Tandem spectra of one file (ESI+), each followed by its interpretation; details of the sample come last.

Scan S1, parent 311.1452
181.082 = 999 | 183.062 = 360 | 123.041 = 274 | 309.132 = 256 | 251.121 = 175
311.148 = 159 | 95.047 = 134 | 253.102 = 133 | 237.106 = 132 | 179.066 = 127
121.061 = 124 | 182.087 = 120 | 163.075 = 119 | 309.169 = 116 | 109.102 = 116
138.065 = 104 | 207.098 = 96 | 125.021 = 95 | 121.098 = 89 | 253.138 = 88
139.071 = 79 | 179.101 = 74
Ion formula probably C14H24NaO6+. This spectrum alone may not be enough to confirm it. Elutes at 10.8 min.
Annotated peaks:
  311.148 = C14H24NaO6+ (precursor)
  253.138 = C12H22NaO4+ loss of C2H2O2
  253.102 = C11H18NaO5+ loss of C3H6O
  207.098 = C10H16NaO3+ loss of C4H8O3
  183.062 = C7H12NaO4+ loss of C7H12O2
  181.082 = C8H14NaO3+ loss of C6H10O3
  163.075 = C10H11O2+ loss of C4H13NaO4
  125.021 = C4H6NaO3+ loss of C10H18O3
  123.041 = C5H8NaO2+ loss of C9H16O4
  121.061 = C6H10NaO+ loss of C8H14O5
  109.102 = C8H13+
  95.047 = C4H8NaO+

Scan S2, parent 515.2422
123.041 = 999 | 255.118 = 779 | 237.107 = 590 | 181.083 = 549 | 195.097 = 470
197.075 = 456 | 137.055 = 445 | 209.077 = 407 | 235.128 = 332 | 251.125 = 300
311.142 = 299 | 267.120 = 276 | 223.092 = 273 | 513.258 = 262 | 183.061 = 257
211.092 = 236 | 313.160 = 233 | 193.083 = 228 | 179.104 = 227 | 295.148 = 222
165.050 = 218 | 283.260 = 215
Ion formula probably C21H35N6O9+. This spectrum alone may not be enough to confirm it. Elutes at 10.5 min.
Annotated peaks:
  311.142 = C11H23N2O8+
  237.107 = C8H17N2O6+
  197.075 = C5H13N2O6+
  179.104 = C7H11N6+

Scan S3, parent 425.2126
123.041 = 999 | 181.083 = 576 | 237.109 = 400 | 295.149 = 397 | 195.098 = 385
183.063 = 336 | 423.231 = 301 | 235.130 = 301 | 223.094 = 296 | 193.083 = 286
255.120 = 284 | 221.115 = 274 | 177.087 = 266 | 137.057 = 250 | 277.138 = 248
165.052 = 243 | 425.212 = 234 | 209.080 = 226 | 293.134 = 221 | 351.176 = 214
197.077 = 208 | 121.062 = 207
C20H34NaO8+; most likely C20H34O8 as [M+Na]+. No structure assigned. Elutes at 10.9 min.
Annotated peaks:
  425.212 = C20H34NaO8+ (precursor)
  295.149 = C14H24NaO5+ loss of C6H10O3
  293.134 = C14H22NaO5+ loss of C6H12O3
  277.138 = C14H22NaO4+ loss of C6H12O4
  237.109 = C11H18NaO4+ loss of C9H16O4
  209.080 = C11H13O4+
  197.077 = C8H14NaO4+
  195.098 = C9H16NaO3+
  193.083 = C9H14NaO3+
  183.063 = C7H12NaO4+
  181.083 = C8H14NaO3+
  177.087 = C9H14NaO2+
  165.052 = C7H10NaO3+
  137.057 = C6H10NaO2+
  123.041 = C5H8NaO2+
  121.062 = C6H10NaO+

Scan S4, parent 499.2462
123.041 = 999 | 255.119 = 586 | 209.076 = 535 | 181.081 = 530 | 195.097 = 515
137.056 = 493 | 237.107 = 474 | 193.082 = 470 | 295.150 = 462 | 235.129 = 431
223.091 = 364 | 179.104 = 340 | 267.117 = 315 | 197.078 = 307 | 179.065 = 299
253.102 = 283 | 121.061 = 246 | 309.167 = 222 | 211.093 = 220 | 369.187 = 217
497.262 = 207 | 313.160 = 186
Ion formula probably C23H40NaO10+. This scan alone may not settle the call. Elutes at 10.3 min.
Annotated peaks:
  313.160 = C14H26NaO6+ loss of C9H14O4
  295.150 = C14H24NaO5+
  267.117 = C21H15+
  255.119 = C11H20NaO5+
  235.129 = C12H20NaO3+
  211.093 = C9H16NaO4+
  197.078 = C8H14NaO4+
  195.097 = C9H16NaO3+
  193.082 = C9H14NaO3+
  179.104 = C9H16NaO2+
  137.056 = C6H10NaO2+
  123.041 = C5H8NaO2+
  121.061 = C6H10NaO+

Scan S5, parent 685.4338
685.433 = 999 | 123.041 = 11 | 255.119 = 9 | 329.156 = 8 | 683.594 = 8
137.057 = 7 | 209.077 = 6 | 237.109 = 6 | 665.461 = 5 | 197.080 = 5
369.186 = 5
Composition C42H63NaO4P+; not identified further. This ion alone may not settle the call. Elutes at 11.0 min.

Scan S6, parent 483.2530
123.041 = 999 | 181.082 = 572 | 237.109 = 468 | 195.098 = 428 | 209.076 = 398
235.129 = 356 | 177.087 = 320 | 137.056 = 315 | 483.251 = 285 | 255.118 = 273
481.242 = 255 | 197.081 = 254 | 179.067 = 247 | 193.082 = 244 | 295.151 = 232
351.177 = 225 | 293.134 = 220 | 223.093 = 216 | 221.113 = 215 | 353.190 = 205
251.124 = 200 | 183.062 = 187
Ion formula probably C23H40NaO9+. This scan alone may not settle the call. Elutes at 10.8 min.
Annotated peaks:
  483.251 = C23H40NaO9+ (precursor)
  353.190 = C17H30NaO6+ loss of C6H10O3
  351.177 = C17H28NaO6+ loss of C6H12O3
  293.134 = C14H22NaO5+ loss of C9H18O4
  251.124 = C12H20NaO4+
  237.109 = C11H18NaO4+
  235.129 = C12H20NaO3+
  223.093 = C10H16NaO4+
  221.113 = C11H18NaO3+
  197.081 = C10H13O4+
  195.098 = C9H16NaO3+
  193.082 = C9H14NaO3+
  183.062 = C7H12NaO4+
  181.082 = C8H14NaO3+
  179.067 = C8H12NaO3+
  177.087 = C9H14NaO2+
  137.056 = C6H10NaO2+
  123.041 = C5H8NaO2+

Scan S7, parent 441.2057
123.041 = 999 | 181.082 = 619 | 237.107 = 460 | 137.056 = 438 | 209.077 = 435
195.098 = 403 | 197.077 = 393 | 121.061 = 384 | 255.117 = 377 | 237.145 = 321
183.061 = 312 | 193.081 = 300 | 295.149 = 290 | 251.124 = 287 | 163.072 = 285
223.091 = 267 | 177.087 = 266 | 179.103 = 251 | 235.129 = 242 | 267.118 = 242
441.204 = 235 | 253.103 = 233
C20H34NaO9+; most likely C20H34O9 as [M+Na]+. No structure assigned. This scan alone may not settle the call. Elutes at 10.6 min.
Annotated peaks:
  441.204 = C20H34NaO9+ (precursor)
  295.149 = C14H24NaO5+ loss of C6H10O4
  267.118 = C12H20NaO5+ loss of C8H14O4
  253.103 = C11H18NaO5+ loss of C9H16O4
  251.124 = C12H20NaO4+ loss of C8H14O5
  237.145 = C12H22NaO3+
  237.107 = C11H18NaO4+
  235.129 = C12H20NaO3+
  209.077 = C9H14NaO4+
  197.077 = C8H14NaO4+
  195.098 = C9H16NaO3+
  193.081 = C9H14NaO3+
  183.061 = C7H12NaO4+
  181.082 = C8H14NaO3+
  179.103 = C9H16NaO2+
  177.087 = C9H14NaO2+
  163.072 = C8H12NaO2+
  137.056 = C6H10NaO2+
  123.041 = C5H8NaO2+
  121.061 = C6H10NaO+

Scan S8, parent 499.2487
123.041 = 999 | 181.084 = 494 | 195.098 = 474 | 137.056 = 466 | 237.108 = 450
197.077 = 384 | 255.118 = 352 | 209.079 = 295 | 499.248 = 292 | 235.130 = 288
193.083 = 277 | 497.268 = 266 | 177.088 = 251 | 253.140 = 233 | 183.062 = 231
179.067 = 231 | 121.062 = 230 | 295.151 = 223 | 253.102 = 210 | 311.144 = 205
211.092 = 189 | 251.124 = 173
Ion formula probably C23H40NaO10+. This scan alone may not settle the call. Elutes at 10.8 min.
Annotated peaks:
  499.248 = C23H40NaO10+ (precursor)
  311.144 = C14H24NaO6+ loss of C9H16O4
  253.140 = C12H22NaO4+
  251.124 = C12H20NaO4+
  237.108 = C11H18NaO4+
  211.092 = C9H16NaO4+
  197.077 = C8H14NaO4+
  195.098 = C9H16NaO3+
  193.083 = C9H14NaO3+
  183.062 = C7H12NaO4+
  181.084 = C8H14NaO3+
  179.067 = C8H12NaO3+
  177.088 = C9H14NaO2+
  137.056 = C6H10NaO2+
  123.041 = C5H8NaO2+
  121.062 = C6H10NaO+

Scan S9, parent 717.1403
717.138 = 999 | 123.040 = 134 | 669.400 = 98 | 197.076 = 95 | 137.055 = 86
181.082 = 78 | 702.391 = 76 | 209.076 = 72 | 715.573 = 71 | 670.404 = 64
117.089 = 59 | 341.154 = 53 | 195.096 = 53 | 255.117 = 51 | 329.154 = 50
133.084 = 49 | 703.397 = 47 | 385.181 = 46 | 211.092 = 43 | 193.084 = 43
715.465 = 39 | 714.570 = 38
No formula scored well. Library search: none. Elutes at 9.9 min.

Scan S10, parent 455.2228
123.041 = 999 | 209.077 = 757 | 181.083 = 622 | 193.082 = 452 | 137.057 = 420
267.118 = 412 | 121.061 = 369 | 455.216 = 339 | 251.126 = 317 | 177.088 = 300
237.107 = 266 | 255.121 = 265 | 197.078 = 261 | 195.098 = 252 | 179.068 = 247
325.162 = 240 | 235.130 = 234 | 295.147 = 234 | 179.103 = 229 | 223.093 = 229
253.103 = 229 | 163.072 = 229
C21H36NaO9+; most likely C21H36O9 as [M+Na]+. No structure assigned. This scan alone may not settle the call. Elutes at 10.8 min.
Annotated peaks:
  267.118 = C12H20NaO5+ loss of C9H16O4
  253.103 = C11H18NaO5+
  237.107 = C11H18NaO4+
  235.130 = C12H20NaO3+
  223.093 = C10H16NaO4+
  209.077 = C9H14NaO4+
  197.078 = C8H14NaO4+
  195.098 = C9H16NaO3+
  193.082 = C9H14NaO3+
  181.083 = C8H14NaO3+
  179.103 = C9H16NaO2+
  179.068 = C8H12NaO3+
  177.088 = C9H14NaO2+
  163.072 = C8H12NaO2+
  137.057 = C6H10NaO2+
  123.041 = C5H8NaO2+
  121.061 = C6H10NaO+

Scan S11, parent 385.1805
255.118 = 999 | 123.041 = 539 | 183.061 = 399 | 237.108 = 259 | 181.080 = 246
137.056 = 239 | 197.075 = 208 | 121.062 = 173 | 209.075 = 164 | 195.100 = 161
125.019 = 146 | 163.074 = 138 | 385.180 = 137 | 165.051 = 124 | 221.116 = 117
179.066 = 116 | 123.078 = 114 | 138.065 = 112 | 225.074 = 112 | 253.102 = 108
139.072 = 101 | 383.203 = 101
Ion formula probably C17H30NaO8+. Elutes at 10.6 min.
Annotated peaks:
  385.180 = C17H30NaO8+ (precursor)
  255.118 = C11H20NaO5+ loss of C6H10O3
  253.102 = C11H18NaO5+ loss of C6H12O3
  237.108 = C11H18NaO4+ loss of C6H12O4
  225.074 = C9H14NaO5+ loss of C8H16O3
  221.116 = C11H18NaO3+ loss of C6H12O5
  183.061 = C7H12NaO4+
  179.066 = C8H12NaO3+
  165.051 = C7H10NaO3+
  163.074 = C10H11O2+
  139.072 = C6H12NaO2+
  137.056 = C6H10NaO2+
  125.019 = C4H6NaO3+
  123.078 = C6H12NaO+
  123.041 = C5H8NaO2+
  121.062 = C6H10NaO+

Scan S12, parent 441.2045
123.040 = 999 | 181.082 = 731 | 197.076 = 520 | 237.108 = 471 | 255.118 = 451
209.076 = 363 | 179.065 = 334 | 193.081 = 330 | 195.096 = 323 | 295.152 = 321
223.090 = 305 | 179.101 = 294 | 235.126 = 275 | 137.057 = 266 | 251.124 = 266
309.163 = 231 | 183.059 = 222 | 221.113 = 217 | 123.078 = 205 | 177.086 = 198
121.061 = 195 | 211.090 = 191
C20H34NaO9+; most likely C20H34O9 as [M+Na]+. No structure assigned. This scan alone may not settle the call. Elutes at 10.1 min.
Annotated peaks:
  255.118 = C11H20NaO5+ loss of C9H14O4
  251.124 = C12H20NaO4+ loss of C8H14O5
  237.108 = C11H18NaO4+
  221.113 = C11H18NaO3+
  209.076 = C9H14NaO4+
  197.076 = C8H14NaO4+
  193.081 = C9H14NaO3+
  181.082 = C8H14NaO3+
  137.057 = C6H10NaO2+
  123.078 = C6H12NaO+
  123.040 = C5H8NaO2+
  121.061 = C6H10NaO+

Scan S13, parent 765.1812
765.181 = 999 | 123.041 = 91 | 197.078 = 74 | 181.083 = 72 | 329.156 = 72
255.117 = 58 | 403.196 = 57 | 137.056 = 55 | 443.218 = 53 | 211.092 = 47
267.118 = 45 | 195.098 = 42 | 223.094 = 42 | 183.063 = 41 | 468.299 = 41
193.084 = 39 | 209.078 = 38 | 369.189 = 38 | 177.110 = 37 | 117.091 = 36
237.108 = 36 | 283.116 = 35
Ion formula probably C32H38NaO20+. This scan alone may not settle the call. Elutes at 10.9 min.
Annotated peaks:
  765.181 = C32H38NaO20+ (precursor)
  237.108 = C11H18NaO4+
  211.092 = C9H16NaO4+
  209.078 = C9H14NaO4+
  197.078 = C8H14NaO4+
  195.098 = C9H16NaO3+
  193.084 = C9H14NaO3+
  181.083 = C8H14NaO3+
  137.056 = C6H10NaO2+
  123.041 = C5H8NaO2+
  117.091 = C6H13O2+

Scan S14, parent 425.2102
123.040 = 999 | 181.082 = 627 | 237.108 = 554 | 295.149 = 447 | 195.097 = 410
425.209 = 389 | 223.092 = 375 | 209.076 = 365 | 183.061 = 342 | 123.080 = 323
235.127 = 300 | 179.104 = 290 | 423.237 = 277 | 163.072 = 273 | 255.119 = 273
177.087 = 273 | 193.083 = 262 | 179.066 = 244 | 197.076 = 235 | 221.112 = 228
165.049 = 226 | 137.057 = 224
C20H34NaO8+; most likely C20H34O8 as [M+Na]+. No structure assigned. Elutes at 10.4 min.
Annotated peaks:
  425.209 = C20H34NaO8+ (precursor)
  295.149 = C14H24NaO5+ loss of C6H10O3
  255.119 = C11H20NaO5+ loss of C9H14O3
  237.108 = C11H18NaO4+ loss of C9H16O4
  223.092 = C10H16NaO4+
  209.076 = C9H14NaO4+
  195.097 = C9H16NaO3+
  193.083 = C9H14NaO3+
  183.061 = C7H12NaO4+
  181.082 = C8H14NaO3+
  179.104 = C9H16NaO2+
  179.066 = C8H12NaO3+
  177.087 = C9H14NaO2+
  163.072 = C8H12NaO2+
  137.057 = C6H10NaO2+
  123.080 = C8H11O+

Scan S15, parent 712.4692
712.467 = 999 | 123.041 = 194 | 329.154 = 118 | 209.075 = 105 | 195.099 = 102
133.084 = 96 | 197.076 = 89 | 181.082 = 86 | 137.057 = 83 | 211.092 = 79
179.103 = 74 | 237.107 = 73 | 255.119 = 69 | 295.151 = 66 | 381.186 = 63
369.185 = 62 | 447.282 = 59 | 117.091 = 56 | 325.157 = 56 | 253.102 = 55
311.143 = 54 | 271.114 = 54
No formula scored well. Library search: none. Elutes at 9.8 min.

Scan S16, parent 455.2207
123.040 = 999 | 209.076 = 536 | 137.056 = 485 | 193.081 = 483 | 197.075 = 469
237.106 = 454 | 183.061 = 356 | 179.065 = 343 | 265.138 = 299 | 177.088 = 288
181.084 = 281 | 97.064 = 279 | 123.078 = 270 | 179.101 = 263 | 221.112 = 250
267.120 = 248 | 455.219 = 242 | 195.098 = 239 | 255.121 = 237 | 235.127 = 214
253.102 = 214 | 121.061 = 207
C21H36NaO9+; most likely C21H36O9 as [M+Na]+. No structure assigned. Elutes at 10.3 min.
Annotated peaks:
  253.102 = C11H18NaO5+
  209.076 = C9H14NaO4+
  195.098 = C9H16NaO3+
  183.061 = C7H12NaO4+
  181.084 = C8H14NaO3+
  177.088 = C9H14NaO2+
  137.056 = C6H10NaO2+
  123.078 = C6H12NaO+
  123.040 = C5H8NaO2+
  121.061 = C6H10NaO+

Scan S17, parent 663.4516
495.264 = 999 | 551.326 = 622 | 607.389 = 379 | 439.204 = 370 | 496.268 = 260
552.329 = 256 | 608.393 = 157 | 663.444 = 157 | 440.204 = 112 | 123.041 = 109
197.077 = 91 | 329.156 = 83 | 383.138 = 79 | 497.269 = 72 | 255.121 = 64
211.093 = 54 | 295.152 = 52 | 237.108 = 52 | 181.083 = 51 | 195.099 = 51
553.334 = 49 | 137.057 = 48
Likely Tris(2,4-di-tert-butylphenyl)phosphate, CC(C)(C)c1ccc(OP(=O)(Oc2ccc(C(C)(C)C)cc2C(C)(C)C)Oc2ccc(C(C)(C)C)cc2C(C)(C)C)c(C(C)(C)C)c1 (C42H63O4P, [M+H]+). Elutes at 11.0 min.
Chance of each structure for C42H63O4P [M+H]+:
  Tris(2,4-di-tert-butylphenyl)phosphate, CC(C)(C)c1ccc(OP(=O)(Oc2ccc(C(C)(C)C)cc2C(C)(C)C)Oc2ccc(C(C)(C)C)cc2C(C)(C)C)c(C(C)(C)C)c1 0.81
  other 0.19
Annotated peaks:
  607.389 = C38H56O4P+ loss of C4H8
  551.326 = C34H48O4P+ loss of C8H16
  495.264 = C30H40O4P+ loss of C12H24
  439.204 = C26H32O4P+
  383.138 = C22H24O4P+

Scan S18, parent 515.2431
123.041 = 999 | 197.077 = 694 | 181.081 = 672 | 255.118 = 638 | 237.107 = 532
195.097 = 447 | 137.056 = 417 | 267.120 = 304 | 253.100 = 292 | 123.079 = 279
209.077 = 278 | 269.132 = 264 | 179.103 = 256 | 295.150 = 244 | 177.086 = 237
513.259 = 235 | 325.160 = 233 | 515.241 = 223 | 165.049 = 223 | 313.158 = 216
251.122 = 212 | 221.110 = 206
Ion formula probably C21H35N6O9+. This spectrum alone may not be enough to confirm it. Elutes at 9.9 min.
Annotated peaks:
  515.241 = C21H35N6O9+ (precursor)
  251.122 = C9H19N2O6+
  181.081 = C5H13N2O5+
  177.086 = C6H13N2O4+
  123.079 = C8H11O+

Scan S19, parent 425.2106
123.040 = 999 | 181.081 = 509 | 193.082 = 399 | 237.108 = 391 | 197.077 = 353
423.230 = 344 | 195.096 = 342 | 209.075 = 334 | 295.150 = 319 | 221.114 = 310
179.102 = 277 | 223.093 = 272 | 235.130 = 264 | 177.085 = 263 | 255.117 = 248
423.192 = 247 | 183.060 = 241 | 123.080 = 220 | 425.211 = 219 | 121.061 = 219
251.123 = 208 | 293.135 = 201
C20H34NaO8+; most likely C20H34O8 as [M+Na]+. No structure assigned. This scan alone may not settle the call. Elutes at 9.8 min.
Annotated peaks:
  425.211 = C20H34NaO8+ (precursor)
  295.150 = C14H24NaO5+ loss of C6H10O3
  293.135 = C14H22NaO5+ loss of C6H12O3
  255.117 = C11H20NaO5+ loss of C9H14O3
  251.123 = C12H20NaO4+ loss of C8H14O4
  237.108 = C11H18NaO4+ loss of C9H16O4
  223.093 = C10H16NaO4+
  221.114 = C11H18NaO3+
  197.077 = C8H14NaO4+
  193.082 = C9H14NaO3+
  123.080 = C8H11O+
  123.040 = C5H8NaO2+
  121.061 = C6H10NaO+

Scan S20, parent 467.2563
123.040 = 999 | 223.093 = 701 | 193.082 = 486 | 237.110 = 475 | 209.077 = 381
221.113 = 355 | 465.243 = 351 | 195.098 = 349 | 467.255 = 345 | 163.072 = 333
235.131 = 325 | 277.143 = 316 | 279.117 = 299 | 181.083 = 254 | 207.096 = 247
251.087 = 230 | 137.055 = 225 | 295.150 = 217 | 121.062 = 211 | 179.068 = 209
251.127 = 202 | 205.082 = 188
No formula scored well. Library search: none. Elutes at 10.7 min.

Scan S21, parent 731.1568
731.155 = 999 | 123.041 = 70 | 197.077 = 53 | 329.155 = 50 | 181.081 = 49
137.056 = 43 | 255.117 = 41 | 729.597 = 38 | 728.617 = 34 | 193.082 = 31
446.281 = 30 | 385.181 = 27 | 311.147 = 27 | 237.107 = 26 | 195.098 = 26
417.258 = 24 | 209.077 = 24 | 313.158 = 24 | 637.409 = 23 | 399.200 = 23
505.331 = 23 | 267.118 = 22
Tentative formulas, best first: C32H31N2O18+ (72% of fragment height). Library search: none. Elutes at 10.6 min.

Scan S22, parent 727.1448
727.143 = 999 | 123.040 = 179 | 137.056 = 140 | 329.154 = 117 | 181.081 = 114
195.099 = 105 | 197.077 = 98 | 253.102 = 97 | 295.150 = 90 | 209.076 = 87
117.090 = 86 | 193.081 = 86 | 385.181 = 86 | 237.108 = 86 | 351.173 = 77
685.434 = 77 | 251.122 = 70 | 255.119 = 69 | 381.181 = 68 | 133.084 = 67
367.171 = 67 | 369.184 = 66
No formula scored well. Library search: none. Elutes at 9.7 min.

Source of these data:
Organism: Mus musculus
Mass spectrometer: maXis
Preparation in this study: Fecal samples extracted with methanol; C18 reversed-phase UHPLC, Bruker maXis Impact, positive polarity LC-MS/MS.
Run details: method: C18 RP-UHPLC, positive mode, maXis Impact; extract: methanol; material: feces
Title: SEED Mouse Fecal
Accession: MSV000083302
